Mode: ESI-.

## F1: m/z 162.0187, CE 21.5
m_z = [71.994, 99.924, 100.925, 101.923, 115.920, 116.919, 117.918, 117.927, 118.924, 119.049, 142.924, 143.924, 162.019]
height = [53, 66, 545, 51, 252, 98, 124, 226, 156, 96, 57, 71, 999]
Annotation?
Reads as inorganic or metal-containing ion. Confidence 0.80. RT = 39.3 min

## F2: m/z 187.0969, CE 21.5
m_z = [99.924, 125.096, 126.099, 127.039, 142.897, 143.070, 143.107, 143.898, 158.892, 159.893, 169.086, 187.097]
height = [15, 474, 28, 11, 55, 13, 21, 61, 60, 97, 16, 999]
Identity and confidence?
Reads as inorganic or metal-containing ion. A better scan would help confirm this. Confidence 0.78. RT = 39.3 min

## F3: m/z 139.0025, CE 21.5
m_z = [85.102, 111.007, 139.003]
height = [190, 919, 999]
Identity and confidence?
Reads as inorganic or metal-containing ion. A better scan would help confirm this. Confidence 0.78. RT = 39.3 min

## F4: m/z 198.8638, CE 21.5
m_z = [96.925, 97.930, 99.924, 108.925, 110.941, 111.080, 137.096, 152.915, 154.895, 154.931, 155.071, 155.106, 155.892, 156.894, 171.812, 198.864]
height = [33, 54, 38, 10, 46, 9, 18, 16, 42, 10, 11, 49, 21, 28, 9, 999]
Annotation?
Reads as inorganic or metal-containing ion. Confidence 0.80. RT = 39.3 min

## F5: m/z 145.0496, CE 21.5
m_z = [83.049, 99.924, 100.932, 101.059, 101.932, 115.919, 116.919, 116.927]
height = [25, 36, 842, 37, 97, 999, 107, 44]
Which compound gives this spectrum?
Reads as inorganic or metal-containing ion. Confidence 0.80. The spectrum may be mixed. RT = 39.3 min

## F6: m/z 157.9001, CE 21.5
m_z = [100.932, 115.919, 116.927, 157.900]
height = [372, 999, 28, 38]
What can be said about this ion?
Reads as inorganic or metal-containing ion. Confidence 0.80. RT = 39.3 min

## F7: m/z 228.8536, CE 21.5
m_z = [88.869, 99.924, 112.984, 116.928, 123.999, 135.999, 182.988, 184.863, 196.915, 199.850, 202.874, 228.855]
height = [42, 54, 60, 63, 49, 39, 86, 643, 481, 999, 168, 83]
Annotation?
Reads as inorganic or metal-containing ion. Confidence 0.80. The spectrum may be mixed. RT = 39.3 min

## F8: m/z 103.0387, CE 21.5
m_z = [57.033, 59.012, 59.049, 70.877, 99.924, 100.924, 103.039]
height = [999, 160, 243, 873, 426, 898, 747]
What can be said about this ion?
Mass differences fit CH2O2 to 57.033. The spectrum may be mixed. RT = 39.3 min

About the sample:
Source: Solanum lycopersicum
MS platform: Thermo Q Exactive Plus Orbitrap
Method: C30 reversed phase, negative mode
Material: roots
Extract: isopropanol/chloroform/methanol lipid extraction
Strain: Moneymaker
Treatment: hypoxia (48 h waterlogging)
Sample: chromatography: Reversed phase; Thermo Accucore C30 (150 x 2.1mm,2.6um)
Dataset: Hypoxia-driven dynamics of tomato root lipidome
